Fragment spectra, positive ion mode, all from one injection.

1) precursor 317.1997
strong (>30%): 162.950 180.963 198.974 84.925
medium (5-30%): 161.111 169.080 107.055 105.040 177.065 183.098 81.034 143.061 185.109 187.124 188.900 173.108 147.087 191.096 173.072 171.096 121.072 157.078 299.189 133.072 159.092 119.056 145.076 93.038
Not annotated. tR 4.3 min.

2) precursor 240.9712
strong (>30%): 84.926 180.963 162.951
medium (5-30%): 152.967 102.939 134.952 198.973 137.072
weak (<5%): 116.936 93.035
Likely inorganic or metal-containing ion. Estimated probability 0.80. tR 4.5 min.

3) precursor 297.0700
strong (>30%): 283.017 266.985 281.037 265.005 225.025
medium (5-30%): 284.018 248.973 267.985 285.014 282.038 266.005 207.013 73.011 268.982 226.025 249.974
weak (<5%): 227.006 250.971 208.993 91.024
Likely metal adduct ion. Estimated probability 0.70. tR 4.6 min.

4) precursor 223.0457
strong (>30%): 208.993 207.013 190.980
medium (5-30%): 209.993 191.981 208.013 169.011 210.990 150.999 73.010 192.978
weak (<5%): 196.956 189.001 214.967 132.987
Likely inorganic or metal-containing ion. A better scan would help confirm this. Estimated probability 0.74. tR 4.6 min.

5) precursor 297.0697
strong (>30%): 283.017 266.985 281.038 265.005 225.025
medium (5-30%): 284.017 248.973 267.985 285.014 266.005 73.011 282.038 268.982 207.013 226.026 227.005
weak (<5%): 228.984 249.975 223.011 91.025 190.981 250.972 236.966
Likely metal adduct ion. Estimated probability 0.70. tR 4.6 min.

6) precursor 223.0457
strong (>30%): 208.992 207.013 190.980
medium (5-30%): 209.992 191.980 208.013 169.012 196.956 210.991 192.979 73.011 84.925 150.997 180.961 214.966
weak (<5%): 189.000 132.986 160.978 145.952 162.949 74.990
Likely inorganic or metal-containing ion. A better scan would help confirm this. Estimated probability 0.77. tR 4.6 min.

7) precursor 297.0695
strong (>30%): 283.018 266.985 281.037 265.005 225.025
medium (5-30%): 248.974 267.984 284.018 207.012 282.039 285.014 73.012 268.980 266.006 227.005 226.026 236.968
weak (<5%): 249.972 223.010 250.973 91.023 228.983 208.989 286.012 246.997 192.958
Likely metal adduct ion. Estimated probability 0.70. tR 4.6 min.

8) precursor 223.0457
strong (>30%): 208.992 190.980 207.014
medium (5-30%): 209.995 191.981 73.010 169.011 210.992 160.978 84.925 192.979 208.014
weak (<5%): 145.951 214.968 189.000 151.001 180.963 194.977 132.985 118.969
Likely inorganic or metal-containing ion. A better scan would help confirm this. Estimated probability 0.77. tR 4.7 min.

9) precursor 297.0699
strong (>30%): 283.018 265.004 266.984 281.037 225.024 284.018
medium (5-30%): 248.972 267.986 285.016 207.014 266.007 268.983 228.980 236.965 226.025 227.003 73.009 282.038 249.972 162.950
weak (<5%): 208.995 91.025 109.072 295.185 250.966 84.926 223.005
Likely metal adduct ion. Estimated probability 0.70. tR 4.7 min.

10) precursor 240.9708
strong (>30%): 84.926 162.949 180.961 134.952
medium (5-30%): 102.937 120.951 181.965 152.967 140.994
Likely inorganic or metal-containing ion. Estimated probability 0.80. tR 4.7 min.

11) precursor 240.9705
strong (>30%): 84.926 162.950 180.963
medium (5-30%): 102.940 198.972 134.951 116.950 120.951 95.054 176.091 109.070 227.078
Likely inorganic or metal-containing ion. Estimated probability 0.80. tR 4.8 min.

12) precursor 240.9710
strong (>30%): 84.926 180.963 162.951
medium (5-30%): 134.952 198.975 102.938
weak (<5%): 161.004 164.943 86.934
Likely inorganic or metal-containing ion. Estimated probability 0.80. tR 4.9 min.

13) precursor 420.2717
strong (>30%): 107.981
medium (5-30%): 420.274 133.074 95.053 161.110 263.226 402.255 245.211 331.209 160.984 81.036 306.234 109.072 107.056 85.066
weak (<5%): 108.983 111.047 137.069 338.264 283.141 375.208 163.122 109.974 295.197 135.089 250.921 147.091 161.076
Losses from the precursor: H2O to 402.255. tR 5.0 min.

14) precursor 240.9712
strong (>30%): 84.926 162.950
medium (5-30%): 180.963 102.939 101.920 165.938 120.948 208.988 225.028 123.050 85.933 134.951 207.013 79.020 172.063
Likely inorganic or metal-containing ion. Estimated probability 0.80. tR 5.0 min.

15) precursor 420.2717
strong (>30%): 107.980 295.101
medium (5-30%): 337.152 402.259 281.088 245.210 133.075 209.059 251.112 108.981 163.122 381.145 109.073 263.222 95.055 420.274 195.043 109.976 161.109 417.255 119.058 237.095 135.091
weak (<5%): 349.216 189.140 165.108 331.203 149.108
Losses from the precursor: H2O to 402.259. tR 5.1 min.

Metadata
Organism or sample type: Rivulariaceae (cyanobacteria)
Mass spectrometer: maXis
Method: C18 reversed phase LC-MS/MS, maXis Q-TOF, ESI
Data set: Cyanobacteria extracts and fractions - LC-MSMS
